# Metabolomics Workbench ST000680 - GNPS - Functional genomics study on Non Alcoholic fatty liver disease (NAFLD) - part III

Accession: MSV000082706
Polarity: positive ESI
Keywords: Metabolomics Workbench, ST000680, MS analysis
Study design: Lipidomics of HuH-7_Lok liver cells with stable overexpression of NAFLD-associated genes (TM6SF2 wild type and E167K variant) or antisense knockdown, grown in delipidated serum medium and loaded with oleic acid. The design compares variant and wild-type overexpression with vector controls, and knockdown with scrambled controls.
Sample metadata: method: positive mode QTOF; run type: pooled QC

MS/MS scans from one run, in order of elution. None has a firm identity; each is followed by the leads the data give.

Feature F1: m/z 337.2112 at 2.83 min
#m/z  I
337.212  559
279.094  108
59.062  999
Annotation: Tentative composition C18H29N2O4+. Some main peaks are unassigned, so the spectrum may be mixed.

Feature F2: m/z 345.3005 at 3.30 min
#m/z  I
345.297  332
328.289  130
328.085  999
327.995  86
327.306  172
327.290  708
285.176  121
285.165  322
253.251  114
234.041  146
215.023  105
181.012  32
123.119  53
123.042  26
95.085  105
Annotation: Mass differences fit H2O to 327.290. The ion is C20H41O4+. This scan alone may not settle the call.

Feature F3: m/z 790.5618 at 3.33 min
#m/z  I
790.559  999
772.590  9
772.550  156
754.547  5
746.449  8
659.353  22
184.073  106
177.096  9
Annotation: Mass differences fit H2O to 772.550. Tentative composition C42H81NO10P+.

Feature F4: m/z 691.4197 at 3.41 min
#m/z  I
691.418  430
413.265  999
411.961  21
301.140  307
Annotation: Tentative composition C40H60NaO8+.

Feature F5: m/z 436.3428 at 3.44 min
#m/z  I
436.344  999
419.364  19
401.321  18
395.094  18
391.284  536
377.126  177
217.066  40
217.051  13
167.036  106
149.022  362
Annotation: Mass differences fit C2H7N to 391.284. Tentative composition C26H46NO4+. This scan alone may not settle the call.

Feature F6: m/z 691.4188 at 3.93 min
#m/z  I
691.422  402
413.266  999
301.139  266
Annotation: Tentative composition C40H60NaO8+.

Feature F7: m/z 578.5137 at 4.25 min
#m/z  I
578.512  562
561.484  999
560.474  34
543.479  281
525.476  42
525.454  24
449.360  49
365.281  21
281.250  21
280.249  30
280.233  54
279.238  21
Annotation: Mass differences fit H2O + NH3 to 543.479. Formula candidates: C36H68NO4+ (49% of fragment height). Top candidate: [M+NH4]+ of C36H64O4.

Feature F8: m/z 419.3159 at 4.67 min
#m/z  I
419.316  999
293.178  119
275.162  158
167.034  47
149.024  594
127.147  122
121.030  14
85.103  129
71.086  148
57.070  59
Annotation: Tentative composition C26H43O4+. This spectrum alone may not be enough to confirm it.

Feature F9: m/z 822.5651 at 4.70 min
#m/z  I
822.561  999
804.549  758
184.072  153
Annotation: Probably PC 38:6;O, C46H80NO9P, as [M+H]+.

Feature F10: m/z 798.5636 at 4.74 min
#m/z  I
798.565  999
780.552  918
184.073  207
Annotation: Mass differences fit H2O to 780.552. Tentatively the lipid PC 36:4;O (C44H80NO9P, [M+H]+).

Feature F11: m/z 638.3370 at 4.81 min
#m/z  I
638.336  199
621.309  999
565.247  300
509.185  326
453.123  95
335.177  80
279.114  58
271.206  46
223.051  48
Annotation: Mass differences fit NH3 to 621.309. Tentative composition C33H54NO7P2+.
Possible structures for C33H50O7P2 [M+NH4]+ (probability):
  CC(C)(C)c1ccc(OP2OCC3(CO2)COP(=O)(Oc2ccc(C(C)(C)C)cc2C(C)(C)C)OC3)c(C(C)(C)C)c1: 39%
  none of these: 61%

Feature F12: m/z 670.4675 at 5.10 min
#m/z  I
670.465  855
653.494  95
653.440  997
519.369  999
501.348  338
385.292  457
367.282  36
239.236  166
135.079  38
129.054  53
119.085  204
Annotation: Mass differences fit NH3 to 653.440. Tentative composition C40H64NO7+.

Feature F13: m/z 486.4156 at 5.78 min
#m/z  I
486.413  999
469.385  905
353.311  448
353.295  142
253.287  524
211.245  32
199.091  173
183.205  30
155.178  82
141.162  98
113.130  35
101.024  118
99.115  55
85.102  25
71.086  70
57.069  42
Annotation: Fragments with one fitting formula: 101.024 C4H5O3+, 71.086 C5H11+.

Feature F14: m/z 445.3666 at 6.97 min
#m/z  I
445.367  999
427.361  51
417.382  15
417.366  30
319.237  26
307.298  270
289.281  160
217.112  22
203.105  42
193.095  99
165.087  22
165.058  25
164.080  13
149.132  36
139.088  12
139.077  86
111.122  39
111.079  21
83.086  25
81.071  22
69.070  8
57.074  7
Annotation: The ion is C29H49O3+. This scan alone may not settle the call.

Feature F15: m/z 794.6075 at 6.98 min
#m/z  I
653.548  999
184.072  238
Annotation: Tentative composition C46H85NO7P+. Class: Glycerophospholipids.

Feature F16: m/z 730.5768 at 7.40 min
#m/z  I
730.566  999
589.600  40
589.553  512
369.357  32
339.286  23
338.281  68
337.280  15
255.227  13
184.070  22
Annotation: Probably LPE 36:2, C41H80NO7P, as [M+H]+.

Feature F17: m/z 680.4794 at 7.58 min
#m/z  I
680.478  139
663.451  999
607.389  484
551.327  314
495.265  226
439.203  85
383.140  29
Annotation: Mass differences fit NH3 to 663.451. Likely Tris(2,4-di-tert-butylphenyl)phosphate, CC(C)(C)c1ccc(OP(=O)(Oc2ccc(C(C)(C)C)cc2C(C)(C)C)Oc2ccc(C(C)(C)C)cc2C(C)(C)C)c(C(C)(C)C)c1 (C42H63O4P, [M+NH4]+). Class: Organic phosphoric acids and derivatives.
Possible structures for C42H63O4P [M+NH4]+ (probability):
  Tris(2,4-di-tert-butylphenyl)phosphate, CC(C)(C)c1ccc(OP(=O)(Oc2ccc(C(C)(C)C)cc2C(C)(C)C)Oc2ccc(C(C)(C)C)cc2C(C)(C)C)c(C(C)(C)C)c1: 73%
  tris(3,5-ditert-butylphenyl) phosphate, CC(C)(C)c1cc(OP(=O)(Oc2cc(C(C)(C)C)cc(C(C)(C)C)c2)Oc2cc(C(C)(C)C)cc(C(C)(C)C)c2)cc(C(C)(C)C)c1: 4%
  none of these: 23%

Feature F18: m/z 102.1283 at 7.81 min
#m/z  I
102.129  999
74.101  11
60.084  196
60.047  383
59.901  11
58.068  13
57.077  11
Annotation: Tentative composition C6H16N+.

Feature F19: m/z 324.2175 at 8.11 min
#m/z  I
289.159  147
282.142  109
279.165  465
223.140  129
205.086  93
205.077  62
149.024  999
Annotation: Tentative composition C18H30NO4+. This scan alone may not settle the call.

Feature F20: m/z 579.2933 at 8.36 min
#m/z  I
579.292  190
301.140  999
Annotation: Tentative composition C32H44NaO8+. This scan alone may not settle the call.

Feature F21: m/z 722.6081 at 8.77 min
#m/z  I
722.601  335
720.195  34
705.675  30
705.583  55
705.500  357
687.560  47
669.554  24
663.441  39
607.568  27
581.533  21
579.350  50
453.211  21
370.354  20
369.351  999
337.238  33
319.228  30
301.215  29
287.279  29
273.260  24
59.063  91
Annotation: Probably CE 20:4;O2, C47H76O4, as [M+NH4]+. This scan alone may not settle the call.

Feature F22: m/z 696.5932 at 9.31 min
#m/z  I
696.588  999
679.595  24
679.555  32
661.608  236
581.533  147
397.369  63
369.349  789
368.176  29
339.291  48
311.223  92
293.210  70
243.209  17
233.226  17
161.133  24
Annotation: The ion is C45H78NO4+. This scan alone may not settle the call.

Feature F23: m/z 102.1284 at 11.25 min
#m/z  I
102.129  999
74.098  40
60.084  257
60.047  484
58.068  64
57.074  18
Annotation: Tentative composition C6H16N+.

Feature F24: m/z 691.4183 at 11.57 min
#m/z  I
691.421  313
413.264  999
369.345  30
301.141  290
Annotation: Tentative composition C40H60NaO8+.
